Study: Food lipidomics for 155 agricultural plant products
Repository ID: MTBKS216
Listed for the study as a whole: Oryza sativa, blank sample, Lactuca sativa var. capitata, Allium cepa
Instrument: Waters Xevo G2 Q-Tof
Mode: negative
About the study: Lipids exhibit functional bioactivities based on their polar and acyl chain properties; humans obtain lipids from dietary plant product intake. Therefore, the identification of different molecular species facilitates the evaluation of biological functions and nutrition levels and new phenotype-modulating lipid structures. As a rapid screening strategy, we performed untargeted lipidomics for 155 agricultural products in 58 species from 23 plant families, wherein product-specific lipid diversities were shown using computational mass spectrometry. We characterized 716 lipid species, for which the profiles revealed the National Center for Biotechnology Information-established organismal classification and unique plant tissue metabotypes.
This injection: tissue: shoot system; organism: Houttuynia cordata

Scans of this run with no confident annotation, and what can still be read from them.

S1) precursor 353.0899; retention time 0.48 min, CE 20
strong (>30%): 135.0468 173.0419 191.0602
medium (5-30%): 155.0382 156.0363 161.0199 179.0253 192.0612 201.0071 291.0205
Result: Composition C16H17O9-; not identified further. A better scan would help confirm this. Much of the strong signal is not assigned to this ion.

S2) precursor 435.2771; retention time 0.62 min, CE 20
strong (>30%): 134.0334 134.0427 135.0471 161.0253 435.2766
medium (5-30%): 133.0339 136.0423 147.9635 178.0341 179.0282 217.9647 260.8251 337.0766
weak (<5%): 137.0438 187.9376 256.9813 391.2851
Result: Ion formula probably C25H39O6-. A better scan would help confirm this. Much of the strong signal is not assigned to this ion.

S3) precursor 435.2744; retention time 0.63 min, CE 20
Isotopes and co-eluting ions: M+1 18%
strong (>30%): 135.0457 [C8H7O2-] 179.0281 435.2759 [C25H39O6- (precursor)]
medium (5-30%): 133.0284 [C8H5O2-] 134.0295 134.0404 161.0241 [C9H5O3-] 162.0205
weak (<5%): 179.0932 [C7H15O5-] 188.8912 290.1734 339.9774
Result: C25H39O6-; most likely C25H40O6 as [M-H]-. No structure assigned.
Structure candidates for C25H40O6 [M-H]-, most likely first: 0.20 O=C(C=Cc1ccc(O)c(O)c1)OC(CCCCCCO)CCCCCCCCCO | 0.80 something else

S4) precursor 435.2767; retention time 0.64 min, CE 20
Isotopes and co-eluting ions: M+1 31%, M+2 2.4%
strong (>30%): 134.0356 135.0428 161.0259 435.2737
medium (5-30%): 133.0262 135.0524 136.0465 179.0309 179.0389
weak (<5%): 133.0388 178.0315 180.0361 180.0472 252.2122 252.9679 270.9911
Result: Ion formula probably C25H39O6-. A better scan would help confirm this. Much of the strong signal is not assigned to this ion.

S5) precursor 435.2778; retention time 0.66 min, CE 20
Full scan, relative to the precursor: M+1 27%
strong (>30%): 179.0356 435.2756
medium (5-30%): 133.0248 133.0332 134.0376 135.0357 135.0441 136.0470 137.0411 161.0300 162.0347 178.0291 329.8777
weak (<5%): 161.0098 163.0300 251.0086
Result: Ion formula probably C25H39O6-. A better scan would help confirm this.

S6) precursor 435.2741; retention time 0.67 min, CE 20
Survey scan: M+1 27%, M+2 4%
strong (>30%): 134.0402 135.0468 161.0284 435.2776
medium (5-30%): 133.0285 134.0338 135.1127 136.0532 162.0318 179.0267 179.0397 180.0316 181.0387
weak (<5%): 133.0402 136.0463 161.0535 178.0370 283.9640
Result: C25H39O6-; most likely C25H40O6 as [M-H]-. No structure assigned. Much of the strong signal is not assigned to this ion.

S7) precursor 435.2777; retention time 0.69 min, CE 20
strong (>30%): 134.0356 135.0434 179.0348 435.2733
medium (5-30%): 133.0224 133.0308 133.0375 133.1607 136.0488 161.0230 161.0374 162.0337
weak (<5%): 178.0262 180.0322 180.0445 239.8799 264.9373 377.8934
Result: Ion formula probably C25H39O6-. A better scan would help confirm this.

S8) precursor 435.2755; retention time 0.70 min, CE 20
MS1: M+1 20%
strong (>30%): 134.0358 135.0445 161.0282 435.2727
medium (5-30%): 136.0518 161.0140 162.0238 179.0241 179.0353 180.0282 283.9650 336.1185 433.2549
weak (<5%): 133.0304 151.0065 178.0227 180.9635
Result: Ion formula probably C25H39O6-. A better scan would help confirm this.

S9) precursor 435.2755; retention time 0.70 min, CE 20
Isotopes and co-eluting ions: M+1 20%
strong (>30%): 134.0399 135.0446 [C8H7O2-] 136.0423 161.0249 [C9H5O3-] 179.0337 [C9H7O4-] 435.2750
medium (5-30%): 136.0569 137.0534 162.0317 [C9H6O3-•] 163.0305 163.0446 175.0230 433.2675
weak (<5%): 122.0333 133.0273 175.0372 209.9798
Result: C25H39O6-; most likely C25H40O6 as [M-H]-. No structure assigned. A better scan would help confirm this.
Structure candidates for C25H40O6 [M-H]-, most likely first: 0.12 O=C(C=Cc1ccc(O)c(O)c1)OC(CCCCCCO)CCCCCCCCCO | 0.88 something else

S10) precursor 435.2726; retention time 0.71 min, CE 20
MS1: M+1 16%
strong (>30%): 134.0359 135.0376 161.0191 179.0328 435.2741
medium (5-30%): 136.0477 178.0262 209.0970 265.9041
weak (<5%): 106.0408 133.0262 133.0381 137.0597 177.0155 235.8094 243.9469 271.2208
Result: Ion formula probably C25H39O6-. A better scan would help confirm this.

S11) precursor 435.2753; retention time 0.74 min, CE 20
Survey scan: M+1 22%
strong (>30%): 134.0336 135.0460 [C8H7O2-] 161.0250 [C9H5O3-] 435.2754 [C25H39O6- (precursor)]
medium (5-30%): 125.0326 133.0260 136.0475 161.0551 178.0413 179.0361 223.0597 [C11H11O5-]
weak (<5%): 129.8634 133.0348 178.0215 236.0950 274.7802 351.0760
Result: C25H39O6-; most likely C25H40O6 as [M-H]-. No structure assigned. A better scan would help confirm this.
Structure candidates for C25H40O6 [M-H]-, most likely first: 0.12 O=C(C=Cc1ccc(O)c(O)c1)OC(CCCCCCO)CCCCCCCCCO | 0.88 something else

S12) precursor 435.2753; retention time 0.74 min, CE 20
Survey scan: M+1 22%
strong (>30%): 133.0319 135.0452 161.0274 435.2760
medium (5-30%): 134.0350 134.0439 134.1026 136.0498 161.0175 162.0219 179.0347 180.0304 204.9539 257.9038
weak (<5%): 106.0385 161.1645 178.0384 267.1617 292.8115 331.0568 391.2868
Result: C25H39O6-; most likely C25H40O6 as [M-H]-. No structure assigned. Much of the strong signal is not assigned to this ion.

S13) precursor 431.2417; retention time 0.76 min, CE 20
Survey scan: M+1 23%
strong (>30%): 134.0376 [C8H6O2-•] 135.0457 [C8H7O2-] 161.0238 [C9H5O3-] 179.0350 [C9H7O4-] 431.2430 [C25H35O6- (precursor)]
medium (5-30%): 133.0282 134.0963 135.1307 136.0460 162.0265 177.0262
weak (<5%): 106.0512 162.0630 178.0297
Result: C25H35O6-; most likely C25H36O6 as [M-H]-. No structure assigned.

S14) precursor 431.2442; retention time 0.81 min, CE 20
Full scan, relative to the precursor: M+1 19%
strong (>30%): 133.0300 [C8H5O2-] 134.0381 [C8H6O2-•] 135.0450 [C8H7O2-] 161.0257 179.0354 [C9H7O4-] 431.2434 [C25H35O6- (precursor)]
medium (5-30%): 135.0348 162.0258 178.0250 180.0414
weak (<5%): 162.0141 223.2063
Result: C25H35O6-; most likely C25H36O6 as [M-H]-. No structure assigned.

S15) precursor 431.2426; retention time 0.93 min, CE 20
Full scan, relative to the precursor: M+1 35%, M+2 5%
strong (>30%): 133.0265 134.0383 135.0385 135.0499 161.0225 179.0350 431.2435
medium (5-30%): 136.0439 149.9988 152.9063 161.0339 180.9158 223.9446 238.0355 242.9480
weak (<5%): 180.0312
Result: Composition C25H35O6-; not identified further. A better scan would help confirm this. Much of the strong signal is not assigned to this ion.

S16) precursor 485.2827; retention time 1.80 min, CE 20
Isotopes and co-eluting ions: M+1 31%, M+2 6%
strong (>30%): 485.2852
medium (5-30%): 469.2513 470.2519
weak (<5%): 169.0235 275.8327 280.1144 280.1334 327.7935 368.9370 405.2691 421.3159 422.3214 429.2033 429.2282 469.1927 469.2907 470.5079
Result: Ion formula probably C29H42O4P-. This spectrum alone may not be enough to confirm it.

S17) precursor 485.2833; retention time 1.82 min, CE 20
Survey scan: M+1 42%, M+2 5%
strong (>30%): 485.2834 [C29H42O4P- (precursor)]
medium (5-30%): 469.2505 [C28H38O4P- loss of CH4]
weak (<5%): 111.0649 264.0895 267.1212 280.1231 317.1960 387.1860 391.2237 428.2152 469.9227 470.2540 470.3331 471.2652
Result: Ion formula probably C29H42O4P-. This spectrum alone may not be enough to confirm it.
Structure candidates for C29H43O4P [M-H]-, most likely first: 0.33 CC(C)(C)c1cc2c(c(C(C)(C)C)c1)OP(=O)(O)Oc1c(cc(C(C)(C)C)cc1C(C)(C)C)C2 | 0.67 something else

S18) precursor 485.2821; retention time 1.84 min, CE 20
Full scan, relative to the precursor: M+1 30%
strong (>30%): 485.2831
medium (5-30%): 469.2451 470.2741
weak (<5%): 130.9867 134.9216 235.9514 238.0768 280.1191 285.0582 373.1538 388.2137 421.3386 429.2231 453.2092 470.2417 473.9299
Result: Ion formula probably C29H42O4P-. This spectrum alone may not be enough to confirm it.

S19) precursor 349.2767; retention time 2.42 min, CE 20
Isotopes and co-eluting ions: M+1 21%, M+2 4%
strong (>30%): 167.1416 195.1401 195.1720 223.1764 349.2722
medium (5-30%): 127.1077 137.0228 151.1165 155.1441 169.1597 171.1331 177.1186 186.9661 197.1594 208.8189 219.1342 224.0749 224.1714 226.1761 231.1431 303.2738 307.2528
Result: Composition C22H37O3-; not identified further. A better scan would help confirm this.

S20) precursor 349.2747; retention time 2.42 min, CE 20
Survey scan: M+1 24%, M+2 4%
strong (>30%): 195.1741 [C13H23O-] 223.1684 349.2716 [C22H37O3- (precursor)]
medium (5-30%): 109.0306 125.0980 [C8H13O-] 127.1103 143.1088 145.9804 153.1293 [C10H17O-] 155.1476 167.1365 167.1446 [C11H19O-] 171.1395 [C10H19O2-] 195.1389 [C12H19O2-] 221.1530 [C14H21O2-] 331.2597
weak (<5%): 154.1379 159.9607 178.1710 193.1157 196.1704 332.2684
Result: Composition C22H37O3-; not identified further. A better scan would help confirm this.

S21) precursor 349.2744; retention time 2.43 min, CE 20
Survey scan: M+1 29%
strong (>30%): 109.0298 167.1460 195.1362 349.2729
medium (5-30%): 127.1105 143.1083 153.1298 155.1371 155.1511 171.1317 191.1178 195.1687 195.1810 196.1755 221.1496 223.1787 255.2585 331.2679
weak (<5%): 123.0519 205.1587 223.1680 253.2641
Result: Ion formula probably C22H37O3-.

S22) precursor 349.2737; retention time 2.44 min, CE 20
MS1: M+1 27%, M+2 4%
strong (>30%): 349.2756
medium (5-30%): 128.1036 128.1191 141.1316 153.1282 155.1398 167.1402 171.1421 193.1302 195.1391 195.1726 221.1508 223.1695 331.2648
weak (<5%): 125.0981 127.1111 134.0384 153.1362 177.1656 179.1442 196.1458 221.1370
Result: Composition C22H37O3-; not identified further. A better scan would help confirm this.
